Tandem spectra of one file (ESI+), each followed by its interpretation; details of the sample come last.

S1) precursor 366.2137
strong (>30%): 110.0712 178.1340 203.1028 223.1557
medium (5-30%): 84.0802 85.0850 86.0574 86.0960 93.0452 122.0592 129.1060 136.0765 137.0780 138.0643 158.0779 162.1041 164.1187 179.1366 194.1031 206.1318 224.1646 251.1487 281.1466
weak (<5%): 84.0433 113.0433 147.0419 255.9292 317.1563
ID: [M+H]+ of C17H27N5O4; a weak lead is CCC(C)C(NC(=O)C(N)Cc1cnc[nH]1)C(=O)N1CCCC1C(=O)O or something close to it. Likely class: Carboxylic acids and derivatives. Confidence 0.51. RT = 1.4 min.
Possible structures for C17H27N5O4 [M+H]+ (probability): CCC(C)C(NC(=O)C(N)Cc1cnc[nH]1)C(=O)N1CCCC1C(=O)O: 10%; CC(C)CC(NC(=O)C(N)Cc1cnc[nH]1)C(=O)N1CCCC1C(=O)O: 7%; none of these: 83%
Peak formulas, by exact mass: 281.1466 C12H19N5O3+•; 224.1646 C13H22NO2+; 223.1557 C11H19N4O+; 203.1028 C8H15N2O4+; 194.1031 C8H12N5O+; 178.1340 C10H16N3+; 164.1187 C9H14N3+; 136.0765 C8H10NO+; 122.0592 C7H8NO+; 110.0712 C5H8N3+; 93.0452 C5H5N2+; 86.0960 C5H12N+; 84.0802 C5H10N+

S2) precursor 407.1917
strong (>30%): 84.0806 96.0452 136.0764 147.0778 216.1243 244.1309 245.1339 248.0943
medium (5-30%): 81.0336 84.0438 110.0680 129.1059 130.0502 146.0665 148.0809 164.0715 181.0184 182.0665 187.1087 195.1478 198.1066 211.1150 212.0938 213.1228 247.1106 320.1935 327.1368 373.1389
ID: C19H27N4O6+; most likely C19H26N4O6 as [M+H]+. No structure assigned. This scan alone may not settle the call. Confidence 0.71. RT = 1.4 min.
Possible structures for C19H26N4O6 [M+H]+ (probability): Tyr-Pro-Gln, NC(=O)CCC(NC(=O)C1CCCN1C(=O)C(N)Cc1ccc(O)cc1)C(=O)O: 20%; CC(NC(=O)C1CCCN1C(=O)C(N)Cc1ccc(O)cc1)C(=O)NCC(=O)O (in silico): 3%; none of these: 77%
Peak formulas, by exact mass: 248.0943 C16H12N2O+•; 216.1243 C10H18NO4+; 213.1228 C10H17N2O3+; 212.0938 C13H12N2O+•; 187.1087 C8H15N2O3+; 182.0665 C5H12NO6+; 164.0715 C9H10NO2+; 136.0764 C8H10NO+; 130.0502 C5H8NO3+; 96.0452 C5H6NO+; 84.0806 C5H10N+; 84.0438 C4H6NO+; 81.0336 C5H5O+

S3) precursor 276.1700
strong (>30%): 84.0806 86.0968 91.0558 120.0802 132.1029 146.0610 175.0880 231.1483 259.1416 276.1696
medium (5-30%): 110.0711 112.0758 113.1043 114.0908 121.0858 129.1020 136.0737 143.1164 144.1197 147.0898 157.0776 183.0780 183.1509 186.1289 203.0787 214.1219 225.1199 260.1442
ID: Composition C15H22N3O2+; not identified further. RT = 1.4 min

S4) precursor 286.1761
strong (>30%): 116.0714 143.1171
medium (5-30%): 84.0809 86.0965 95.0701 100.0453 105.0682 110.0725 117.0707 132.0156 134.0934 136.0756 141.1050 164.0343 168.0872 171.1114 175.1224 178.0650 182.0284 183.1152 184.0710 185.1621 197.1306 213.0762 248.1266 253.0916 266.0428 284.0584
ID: C13H24N3O4+; most likely C13H23N3O4 as [M+H]+. No structure assigned. Confidence 0.78. RT = 1.4 min.
Possible structures for C13H23N3O4 [M+H]+ (probability): Gly-Leu-Pro, CC(C)CC(NC(=O)CN)C(=O)N1CCCC1C(=O)O: 14%; Gly-Ile-Pro, CCC(C)C(NC(=O)CN)C(=O)N1CCCC1C(=O)O: 13%; CC(C)CC(N)C(=O)NCC(=O)N1CCCC1C(=O)O: 11%; Val-Ala-Pro, CC(NC(=O)C(N)C(C)C)C(=O)N1CCCC1C(=O)O: 9%; Ala-Val-Pro, CC(N)C(=O)NC(C(=O)N1CCCC1C(=O)O)C(C)C: 8%; none of these: 45%
Peak formulas, by exact mass: 184.0710 C7H10N3O3+; 175.1224 C11H15N2+; 143.1171 C7H15N2O+; 136.0756 C8H10NO+; 117.0707 C9H9+; 116.0714 C5H10NO2+; 86.0965 C5H12N+; 84.0809 C5H10N+

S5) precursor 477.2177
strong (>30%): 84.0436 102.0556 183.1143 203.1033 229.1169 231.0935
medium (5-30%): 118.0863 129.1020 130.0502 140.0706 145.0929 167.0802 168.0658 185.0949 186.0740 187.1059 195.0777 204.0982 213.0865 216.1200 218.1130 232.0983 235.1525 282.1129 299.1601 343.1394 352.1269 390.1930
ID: C19H33N4O10+; most likely C19H32N4O10 as [M+H]+. No structure assigned. This scan alone may not settle the call. Confidence 0.84. RT = 1.4 min.
Peak formulas, by exact mass: 299.1601 C14H23N2O5+; 282.1129 C17H16NO3+; 231.0935 C4H15N4O7+; 218.1130 C8H16N3O4+; 213.0865 C9H13N2O4+; 204.0982 C7H14N3O4+; 203.1033 C8H15N2O4+; 168.0658 C8H10NO3+; 140.0706 C7H10NO2+; 130.0502 C5H8NO3+; 129.1020 C6H13N2O+; 118.0863 C5H12NO2+; 102.0556 C4H8NO2+; 84.0436 C4H6NO+

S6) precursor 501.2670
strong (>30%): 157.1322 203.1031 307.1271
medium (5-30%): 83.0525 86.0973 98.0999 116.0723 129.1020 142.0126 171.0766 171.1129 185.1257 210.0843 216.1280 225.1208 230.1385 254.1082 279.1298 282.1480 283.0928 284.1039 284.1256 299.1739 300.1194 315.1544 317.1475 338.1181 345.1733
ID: Best ion formula, uncertain: C21H37N6O8+. Confidence 0.60. RT = 1.4 min.
Possible structures for C21H36N6O8 [M+H]+ (probability): CC(C)CC(NC(=O)C(C)N)C(=O)NC(CC(N)=O)C(=O)NC(CO)C(=O)N1CCCC1C(=O)O: 9%; CC(C)CC(NC(=O)CNC(=O)C(N)CCC(N)=O)C(=O)NC(CO)C(=O)N1CCCC1C(=O)O (in silico): 5%; none of these: 86%
Peak formulas, by exact mass: 345.1733 C9H25N6O8+; 338.1181 C9H18N6O8+•; 315.1544 C14H23N2O6+; 300.1194 C12H18N3O6+; 299.1739 C18H23N2O2+; 283.0928 C12H15N2O6+; 282.1480 C18H20NO2+; 279.1298 C9H19N4O6+; 254.1082 C6H16N5O6+; 230.1385 C11H20NO4+; 171.1129 C8H15N2O2+; 171.0766 C7H11N2O3+; 142.0126 C5H4NO4+; 129.1020 C6H13N2O+; 86.0973 C5H12N+

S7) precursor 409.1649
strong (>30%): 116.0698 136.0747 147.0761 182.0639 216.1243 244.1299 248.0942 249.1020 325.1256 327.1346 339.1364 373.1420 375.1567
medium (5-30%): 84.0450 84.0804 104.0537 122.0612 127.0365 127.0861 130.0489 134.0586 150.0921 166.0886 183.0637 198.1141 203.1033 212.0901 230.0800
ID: Low-mass fragments fit 150.0921 C9H12NO+, 147.0761 C5H11N2O3+, 116.0698 C5H10NO2+, 84.0804 C5H10N+, 84.0450 C4H6NO+. Commonly read as 84.0804 (lysine or pipecolate immonium), 84.0450 (glutamate or glutamine fragment), though other structures fit. No confident formula. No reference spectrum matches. RT = 1.4 min

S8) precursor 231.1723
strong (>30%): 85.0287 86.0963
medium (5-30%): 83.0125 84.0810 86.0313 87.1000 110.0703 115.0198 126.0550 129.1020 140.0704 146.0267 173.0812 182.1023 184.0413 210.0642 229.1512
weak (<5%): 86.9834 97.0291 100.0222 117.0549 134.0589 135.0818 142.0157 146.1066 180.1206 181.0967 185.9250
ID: Low-mass fragments fit 85.0287 C4H5O2+, 84.0810 C5H10N+. No confident formula. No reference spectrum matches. RT = 1.5 min

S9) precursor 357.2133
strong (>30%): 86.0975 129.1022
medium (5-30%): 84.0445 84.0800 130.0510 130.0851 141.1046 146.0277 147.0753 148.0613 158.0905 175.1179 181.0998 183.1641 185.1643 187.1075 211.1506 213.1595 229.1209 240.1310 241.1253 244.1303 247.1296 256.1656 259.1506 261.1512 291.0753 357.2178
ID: Composition C16H29N4O5+; not identified further. This scan alone may not settle the call. Confidence 0.98. RT = 1.5 min.
Peak formulas, by exact mass: 256.1656 C12H22N3O3+; 247.1296 C10H19N2O5+; 213.1595 C11H21N2O2+; 187.1075 C8H15N2O3+; 185.1643 C10H21N2O+; 148.0613 C5H10NO4+; 129.1022 C6H13N2O+; 84.0800 C5H10N+; 84.0445 C4H6NO+

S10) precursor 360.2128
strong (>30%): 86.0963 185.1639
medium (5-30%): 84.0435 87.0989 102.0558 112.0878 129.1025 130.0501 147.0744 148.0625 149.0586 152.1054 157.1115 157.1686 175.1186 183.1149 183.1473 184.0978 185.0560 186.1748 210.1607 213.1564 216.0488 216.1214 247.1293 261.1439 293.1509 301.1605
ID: C16H30N3O6+; most likely C16H29N3O6 as [M+H]+. No structure assigned. Confidence 0.77. RT = 1.5 min.
Possible structures for C16H29N3O6 [M+H]+ (probability): Leu-Val-Glu, CC(C)CC(N)C(=O)NC(C(=O)NC(CCC(=O)O)C(=O)O)C(C)C: 15%; Ile-Val-Glu, CCC(C)C(N)C(=O)NC(C(=O)NC(CCC(=O)O)C(=O)O)C(C)C: 14%; Val-Ile-Glu, CCC(C)C(NC(=O)C(N)C(C)C)C(=O)NC(CCC(=O)O)C(=O)O: 9%; none of these: 62%
Peak formulas, by exact mass: 293.1509 C15H21N2O4+ (CH9NO2 lost); 261.1439 C11H21N2O5+ (C5H9NO lost); 247.1293 C10H19N2O5+; 210.1607 C11H20N3O+; 185.1639 C10H21N2O+; 185.0560 C7H9N2O4+; 184.0978 C9H14NO3+; 148.0625 C8H8N2O+•; 130.0501 C5H8NO3+; 129.1025 C6H13N2O+; 112.0878 C5H10N3+; 102.0558 C4H8NO2+; 86.0963 C5H12N+; 84.0435 C4H6NO+

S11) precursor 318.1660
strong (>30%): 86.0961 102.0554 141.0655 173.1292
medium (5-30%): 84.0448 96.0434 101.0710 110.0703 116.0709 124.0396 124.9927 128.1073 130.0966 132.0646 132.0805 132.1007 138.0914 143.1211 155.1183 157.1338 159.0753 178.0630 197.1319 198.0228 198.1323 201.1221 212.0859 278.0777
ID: C13H24N3O6+; most likely C13H23N3O6 as [M+H]+. No structure assigned. Confidence 0.71. RT = 1.5 min.
Possible structures for C13H23N3O6 [M+H]+ (probability): Gly-Glu-Leu, CC(C)CC(NC(=O)C(CCC(=O)O)NC(=O)CN)C(=O)O: 15%; Glu-Gly-Ile, CCC(C)C(NC(=O)CNC(=O)C(N)CCC(=O)O)C(=O)O: 7%; Leu-Glu-Gly, CC(C)CC(N)C(=O)NC(CCC(=O)O)C(=O)NCC(=O)O: 6%; Gly-Glu-Ile, CCC(C)C(NC(=O)C(CCC(=O)O)NC(=O)CN)C(=O)O: 6%; Glu-Gly-Leu, CC(C)CC(NC(=O)CNC(=O)C(N)CCC(=O)O)C(=O)O: 6%; none of these: 60%
Peak formulas, by exact mass: 178.0630 C10H10O3+•; 173.1292 C8H17N2O2+; 157.1338 C8H17N2O+; 155.1183 C8H15N2O+; 141.0655 C6H9N2O2+; 138.0914 C8H12NO+; 132.0805 C9H10N+; 132.0646 C5H10NO3+; 130.0966 C5H12N3O+; 128.1073 C7H14NO+; 124.0396 C6H6NO2+; 116.0709 C5H10NO2+; 110.0703 C5H8N3+; 102.0554 C4H8NO2+; 101.0710 C4H9N2O+; 96.0434 C5H6NO+; 86.0961 C5H12N+; 84.0448 C4H6NO+

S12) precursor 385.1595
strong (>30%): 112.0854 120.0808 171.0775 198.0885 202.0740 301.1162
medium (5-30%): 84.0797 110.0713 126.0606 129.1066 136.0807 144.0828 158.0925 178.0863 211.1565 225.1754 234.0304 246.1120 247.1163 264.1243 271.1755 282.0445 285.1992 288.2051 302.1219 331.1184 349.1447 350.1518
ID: Best ion formula, uncertain: C17H25N2O8+. This scan alone may not settle the call. RT = 1.5 min

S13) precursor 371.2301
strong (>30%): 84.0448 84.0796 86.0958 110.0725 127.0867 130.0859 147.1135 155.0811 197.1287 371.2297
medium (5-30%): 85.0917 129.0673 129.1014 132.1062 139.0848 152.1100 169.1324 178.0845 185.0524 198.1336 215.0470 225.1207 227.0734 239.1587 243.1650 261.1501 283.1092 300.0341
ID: Composition C17H31N4O5+; not identified further. This scan alone may not settle the call. Confidence 0.96. RT = 1.5 min.
Peak formulas, by exact mass: 371.2297 C17H31N4O5+ precursor; 225.1207 C6H17N4O5+; 197.1287 C10H17N2O2+; 155.0811 C7H11N2O2+; 147.1135 C6H15N2O2+; 130.0859 C6H12NO2+; 129.1014 C6H13N2O+; 127.0867 C6H11N2O+; 86.0958 C5H12N+; 84.0448 C4H6NO+

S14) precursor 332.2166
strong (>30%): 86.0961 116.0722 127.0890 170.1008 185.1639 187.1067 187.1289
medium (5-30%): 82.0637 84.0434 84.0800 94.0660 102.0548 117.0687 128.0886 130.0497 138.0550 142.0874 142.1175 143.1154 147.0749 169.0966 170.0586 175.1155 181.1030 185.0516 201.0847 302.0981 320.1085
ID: Best ion formula, uncertain: C15H30N3O5+. This scan alone may not settle the call. RT = 1.6 min

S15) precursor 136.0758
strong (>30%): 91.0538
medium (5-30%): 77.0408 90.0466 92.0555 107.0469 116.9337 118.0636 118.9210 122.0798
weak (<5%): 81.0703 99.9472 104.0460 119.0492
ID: Composition C8H10NO+; not identified further. This scan alone may not settle the call. Confidence 0.98. RT = 1.6 min.
Peak formulas, by exact mass: 91.0538 C7H7+ (CH3NO lost)

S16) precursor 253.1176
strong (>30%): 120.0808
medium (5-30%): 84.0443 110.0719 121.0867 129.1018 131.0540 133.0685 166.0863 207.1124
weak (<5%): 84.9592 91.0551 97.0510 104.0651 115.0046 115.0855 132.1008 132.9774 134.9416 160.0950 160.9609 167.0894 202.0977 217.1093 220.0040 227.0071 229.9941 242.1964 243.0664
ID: [M+H]+ of C12H16N2O4; a weak lead is Ser-phe, NC(CO)C(=O)NC(Cc1ccccc1)C(=O)O or something close to it. Likely class: Carboxylic acids and derivatives. Confidence 0.56. RT = 1.6 min.
Possible structures for C12H16N2O4 [M+H]+ (probability): Ser-phe, NC(CO)C(=O)NC(Cc1ccccc1)C(=O)O: 10%; none of these: 90%
Peak formulas, by exact mass: 207.1124 C11H15N2O2+ (CH2O2 lost); 166.0863 C9H12NO2+ (C3H5NO2 lost); 129.1018 C6H13N2O+; 120.0808 C8H10N+; 84.0443 C4H6NO+

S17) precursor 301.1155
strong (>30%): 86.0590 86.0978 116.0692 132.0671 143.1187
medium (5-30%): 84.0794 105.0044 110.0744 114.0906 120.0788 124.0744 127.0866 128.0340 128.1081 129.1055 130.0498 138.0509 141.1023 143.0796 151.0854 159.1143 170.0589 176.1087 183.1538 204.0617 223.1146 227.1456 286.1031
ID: Best ion formula, uncertain: C14H18N2NaO4+. This ion alone may not settle the call. RT = 1.6 min

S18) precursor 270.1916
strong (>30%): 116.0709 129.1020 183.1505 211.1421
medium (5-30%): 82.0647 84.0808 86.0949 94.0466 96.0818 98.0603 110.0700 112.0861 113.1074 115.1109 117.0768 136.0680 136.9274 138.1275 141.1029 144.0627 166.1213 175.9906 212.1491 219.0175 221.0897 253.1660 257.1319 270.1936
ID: Best ion formula, uncertain: C12H24N5O2+. This scan alone may not settle the call. Confidence 0.70. RT = 1.6 min.
Possible structures for C12H23N5O2 [M+H]+ (probability): cyclo(L-Leu-Arg), CC(C)CC1NC(=O)C(CCCNC(=N)N)NC1=O: 25%; CCC(C)C1NC(=O)C(CCCNC(=N)N)NC1=O (in silico): 3%; none of these: 72%
Peak formulas, by exact mass: 270.1936 C12H24N5O2+ precursor; 253.1660 C12H21N4O2+ (NH3 lost); 211.1421 C9H17N5O+•; 166.1213 C8H14N4+•; 141.1029 C7H13N2O+; 138.1275 C9H16N+; 129.1020 C6H13N2O+; 116.0709 C5H10NO2+; 115.1109 C7H15O+; 113.1074 C6H13N2+; 112.0861 C5H10N3+; 98.0603 C5H8NO+; 96.0818 C6H10N+; 84.0808 C5H10N+; 82.0647 C5H8N+

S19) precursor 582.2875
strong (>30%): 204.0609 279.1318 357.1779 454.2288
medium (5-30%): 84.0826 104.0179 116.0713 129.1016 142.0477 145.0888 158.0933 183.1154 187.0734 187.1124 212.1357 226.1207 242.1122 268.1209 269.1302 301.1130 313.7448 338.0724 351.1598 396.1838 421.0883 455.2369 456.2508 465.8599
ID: Best ion formula, uncertain: C25H40N7O9+. This scan alone may not settle the call. Confidence 0.59. RT = 1.6 min.
Peak formulas, by exact mass: 456.2508 C23H32N6O4+•; 455.2369 C22H35N2O8+; 454.2288 C20H32N5O7+; 396.1838 C12H26N7O8+; 357.1779 C15H25N4O6+; 338.0724 C12H12N5O7+; 212.1357 C5H18N5O4+; 204.0609 C6H10N3O5+; 187.1124 C13H15O+; 187.0734 C8H7N6+; 158.0933 C6H12N3O2+; 129.1016 C6H13N2O+; 116.0713 C5H10NO2+

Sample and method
Species: Cutibacterium acnes
Mass spectrometer: maXis
Study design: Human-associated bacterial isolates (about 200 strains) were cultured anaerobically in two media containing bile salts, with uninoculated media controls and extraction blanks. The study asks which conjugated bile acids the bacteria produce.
Extract: methanol
Method: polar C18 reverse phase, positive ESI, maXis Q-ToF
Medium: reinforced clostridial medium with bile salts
Material: bacterial culture
Time: 72 h anaerobic incubation
Strain: Propionibacterium acnes HL110PA4
Dataset: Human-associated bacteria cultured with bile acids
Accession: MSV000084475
